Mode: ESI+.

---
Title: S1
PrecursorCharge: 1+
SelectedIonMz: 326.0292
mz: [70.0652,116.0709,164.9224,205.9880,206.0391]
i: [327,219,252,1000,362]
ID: By mass alone: 116.0709 C5H10NO2+, 70.0652 C4H8N+. Possible markers: 70.0652 (proline immonium). No confident formula. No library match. Eluted at 0.7 min. Energy setting: 32.

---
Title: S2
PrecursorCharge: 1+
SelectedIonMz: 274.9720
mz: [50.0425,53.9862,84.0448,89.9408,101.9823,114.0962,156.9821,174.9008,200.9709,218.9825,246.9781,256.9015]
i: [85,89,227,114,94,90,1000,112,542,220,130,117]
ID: Reads as inorganic or metal-containing ion. Eluted at 1.4 min. Energy setting: 32.

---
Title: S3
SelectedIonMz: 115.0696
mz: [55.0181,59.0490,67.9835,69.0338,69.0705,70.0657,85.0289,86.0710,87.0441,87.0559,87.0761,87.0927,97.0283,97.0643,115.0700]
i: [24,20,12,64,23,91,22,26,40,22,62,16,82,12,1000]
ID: Composition C4H8N3O+; not identified further. What was isolated is the M+1 isotope of that ion. Eluted at 0.7 min. Energy setting: 32.

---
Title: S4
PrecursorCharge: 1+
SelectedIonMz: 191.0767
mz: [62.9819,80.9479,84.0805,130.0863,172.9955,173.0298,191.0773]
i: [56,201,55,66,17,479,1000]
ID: No confident formula. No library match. Eluted at 0.6 min. Energy setting: 32.

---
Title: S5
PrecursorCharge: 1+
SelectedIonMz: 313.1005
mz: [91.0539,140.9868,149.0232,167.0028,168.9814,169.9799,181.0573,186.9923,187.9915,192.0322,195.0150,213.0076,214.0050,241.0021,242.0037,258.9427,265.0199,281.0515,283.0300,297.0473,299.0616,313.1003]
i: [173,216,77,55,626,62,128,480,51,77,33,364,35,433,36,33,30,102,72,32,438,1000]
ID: By mass alone: 91.0539 C7H7+. Possible markers: 91.0539 (benzyl or tropylium). No confident formula. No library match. The spectrum may be mixed. Eluted at 1.1 min. Energy setting: 32.

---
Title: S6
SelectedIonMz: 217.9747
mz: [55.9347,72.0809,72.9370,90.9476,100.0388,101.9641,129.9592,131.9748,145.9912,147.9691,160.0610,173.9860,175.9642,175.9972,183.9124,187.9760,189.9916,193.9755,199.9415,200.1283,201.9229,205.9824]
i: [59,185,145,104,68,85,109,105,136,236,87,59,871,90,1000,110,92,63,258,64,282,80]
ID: Reads as inorganic or metal-containing ion. Eluted at 1.0 min. Energy setting: 32.

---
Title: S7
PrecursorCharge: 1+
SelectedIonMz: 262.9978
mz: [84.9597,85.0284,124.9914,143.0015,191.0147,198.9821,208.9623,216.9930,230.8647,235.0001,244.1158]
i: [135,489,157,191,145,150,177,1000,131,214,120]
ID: Mass differences fit CH2O2 to 216.9930, CH2O2 + H2O to 198.9821. By mass alone: 85.0284 C4H5O2+. Tentative formulas, best first: C7H9N2O5P2+ (47% of fragment height). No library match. Eluted at 1.3 min. Energy setting: 32.

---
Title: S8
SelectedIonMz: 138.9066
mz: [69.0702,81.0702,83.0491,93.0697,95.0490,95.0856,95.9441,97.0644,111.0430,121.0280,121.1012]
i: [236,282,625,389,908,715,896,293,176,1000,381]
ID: No confident formula. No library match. Eluted at 0.6 min. Energy setting: 32.

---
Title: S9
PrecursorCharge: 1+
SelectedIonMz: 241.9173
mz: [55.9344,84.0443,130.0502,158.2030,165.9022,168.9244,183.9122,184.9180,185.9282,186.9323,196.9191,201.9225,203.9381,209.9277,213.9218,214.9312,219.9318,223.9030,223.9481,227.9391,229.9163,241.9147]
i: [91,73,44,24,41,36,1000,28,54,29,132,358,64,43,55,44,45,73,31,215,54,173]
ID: Reads as inorganic or metal-containing ion. The spectrum may be mixed. Eluted at 1.3 min. Energy setting: 32.

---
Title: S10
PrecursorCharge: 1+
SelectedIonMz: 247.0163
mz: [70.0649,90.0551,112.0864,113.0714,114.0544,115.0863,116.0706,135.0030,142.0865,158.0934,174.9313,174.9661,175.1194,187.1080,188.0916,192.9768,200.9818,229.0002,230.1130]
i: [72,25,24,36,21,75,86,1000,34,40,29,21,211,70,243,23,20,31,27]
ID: No confident formula. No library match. Eluted at 1.1 min. Energy setting: 32.

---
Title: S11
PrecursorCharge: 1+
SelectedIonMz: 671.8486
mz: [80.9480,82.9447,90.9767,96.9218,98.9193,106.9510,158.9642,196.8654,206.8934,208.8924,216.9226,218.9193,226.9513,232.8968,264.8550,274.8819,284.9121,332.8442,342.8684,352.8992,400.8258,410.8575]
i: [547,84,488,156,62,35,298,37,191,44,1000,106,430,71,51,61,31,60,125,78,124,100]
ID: Reads as inorganic or metal-containing ion. Eluted at 0.6 min. Energy setting: 32.

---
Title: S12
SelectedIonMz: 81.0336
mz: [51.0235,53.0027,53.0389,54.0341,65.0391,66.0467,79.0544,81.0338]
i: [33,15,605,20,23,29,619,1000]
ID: Composition C5H5O+; not identified further. The spectrum may be mixed. Eluted at 0.7 min. Energy setting: 32.

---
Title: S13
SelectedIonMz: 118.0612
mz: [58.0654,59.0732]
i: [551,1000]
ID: Ion C3H8N3O2+, likely [M+H]+ of C3H7N3O2; structure open. The spectrum may be mixed. Eluted at 0.7 min. Energy setting: 32.

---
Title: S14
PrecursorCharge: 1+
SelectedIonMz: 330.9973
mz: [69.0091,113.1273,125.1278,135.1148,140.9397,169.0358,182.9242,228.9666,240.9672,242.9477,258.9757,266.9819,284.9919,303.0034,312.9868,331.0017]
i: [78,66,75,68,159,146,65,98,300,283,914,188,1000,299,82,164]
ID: Reads as inorganic or metal-containing ion. Eluted at 1.2 min. Energy setting: 32.

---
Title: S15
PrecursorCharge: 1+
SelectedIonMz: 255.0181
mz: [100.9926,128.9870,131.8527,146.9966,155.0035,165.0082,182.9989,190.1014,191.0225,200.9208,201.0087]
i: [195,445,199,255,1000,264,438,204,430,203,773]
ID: Tentative formulas, best first: C8H7N4O4S+ (62% of fragment height). The first would be C8H6N4O4S as [M+H]+. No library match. Eluted at 1.1 min. Energy setting: 32.

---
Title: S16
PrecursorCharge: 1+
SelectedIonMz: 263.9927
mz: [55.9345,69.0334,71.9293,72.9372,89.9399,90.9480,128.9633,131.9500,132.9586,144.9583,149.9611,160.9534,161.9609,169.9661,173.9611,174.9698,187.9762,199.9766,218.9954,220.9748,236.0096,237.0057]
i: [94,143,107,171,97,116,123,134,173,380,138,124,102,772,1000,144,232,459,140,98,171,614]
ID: Reads as inorganic or metal-containing ion. Eluted at 0.8 min. Energy setting: 32.

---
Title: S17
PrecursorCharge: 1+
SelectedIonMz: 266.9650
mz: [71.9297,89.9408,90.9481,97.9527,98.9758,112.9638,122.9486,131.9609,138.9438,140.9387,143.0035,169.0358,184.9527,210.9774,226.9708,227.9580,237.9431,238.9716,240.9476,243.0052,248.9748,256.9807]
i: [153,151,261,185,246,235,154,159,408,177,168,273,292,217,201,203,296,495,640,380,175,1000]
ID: Reads as inorganic or metal-containing ion. Eluted at 1.2 min. Energy setting: 32.

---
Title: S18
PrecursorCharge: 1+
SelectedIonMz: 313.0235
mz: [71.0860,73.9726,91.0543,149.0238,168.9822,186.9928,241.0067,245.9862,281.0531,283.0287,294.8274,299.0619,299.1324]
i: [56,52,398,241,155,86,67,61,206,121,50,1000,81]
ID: By mass alone: 91.0543 C7H7+, 71.0860 C5H11+. Possible markers: 91.0543 (benzyl or tropylium). No confident formula. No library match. Eluted at 1.1 min. Energy setting: 32.

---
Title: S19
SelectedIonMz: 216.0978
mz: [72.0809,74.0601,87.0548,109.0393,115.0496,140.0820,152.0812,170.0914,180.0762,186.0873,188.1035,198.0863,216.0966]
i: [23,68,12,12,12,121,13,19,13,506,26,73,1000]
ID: Mass differences fit H2O to 198.0863, CH2O to 186.0873. Tentative formulas, best first: C8H14N3O4+ (58% of fragment height). The first would be C8H13N3O4 as [M+H]+. If C8H14N3O4+: peaks explained: 188.1035 C7H14N3O3+, 186.0873 C7H12N3O3+, 140.0820 C6H10N3O+, 74.0601 C3H8NO+, 72.0809 C4H10N+. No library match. Eluted at 0.9 min. Energy setting: 32.

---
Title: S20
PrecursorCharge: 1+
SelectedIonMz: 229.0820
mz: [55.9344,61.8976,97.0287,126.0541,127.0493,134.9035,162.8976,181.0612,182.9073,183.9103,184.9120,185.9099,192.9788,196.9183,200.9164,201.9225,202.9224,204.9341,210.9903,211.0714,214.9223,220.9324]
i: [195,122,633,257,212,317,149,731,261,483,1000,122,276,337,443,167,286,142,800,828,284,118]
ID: Composition C9H13N2O5+; not identified further. Another ion of the same compound would help confirm this. The spectrum may be mixed. Eluted at 1.0 min. Energy setting: 32.

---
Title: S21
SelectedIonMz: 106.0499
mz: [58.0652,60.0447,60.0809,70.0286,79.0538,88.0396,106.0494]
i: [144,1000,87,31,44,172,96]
ion: [null,"C2H6NO+ loss of CH2O2",null,null,null,"C3H6NO2+ loss of H2O","precursor"]
ID: [M+H]+ of C3H7NO3, probably SERINE, NC(CO)C(=O)O. Likely class: Carboxylic acids and derivatives. Eluted at 0.6 min. Energy setting: 32.
Possible structures for C3H7NO3 [M+H]+ (probability): SERINE, NC(CO)C(=O)O: 82%; other: 18%

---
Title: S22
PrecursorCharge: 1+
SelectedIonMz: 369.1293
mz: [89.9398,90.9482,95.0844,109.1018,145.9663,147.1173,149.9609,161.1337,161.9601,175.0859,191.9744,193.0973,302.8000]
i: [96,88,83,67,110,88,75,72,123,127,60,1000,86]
ion: [null,null,null,"C8H13+",null,"C11H15+",null,null,null,"C10H11N2O+ loss of C6H10O7",null,"C10H13N2O2+ loss of C6H8O6",null]
ID: Ion formula probably C16H21N2O8+. Eluted at 1.2 min. Energy setting: 32.
Possible structures for C16H20N2O8 [M+H]+ (probability): 3-hydroxycotinine glucuronide, CN1C(=O)C(OC2OC(C(=O)O)C(O)C(O)C2O)CC1c1cccnc1: 44%; other: 56%

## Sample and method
Species: Homo sapiens
Mass spectrometer: Thermo Q Exactive HF-X Orbitrap
Study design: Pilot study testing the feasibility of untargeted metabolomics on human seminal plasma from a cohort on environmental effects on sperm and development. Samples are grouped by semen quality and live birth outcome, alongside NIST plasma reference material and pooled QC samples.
Sample: run type: standard; material: NIST SRM 1950 blood plasma; chromatography: Reversed phase; Acquity UPLC HSS T3 C18 (100 x 2.1mm, 1.8um)
Project: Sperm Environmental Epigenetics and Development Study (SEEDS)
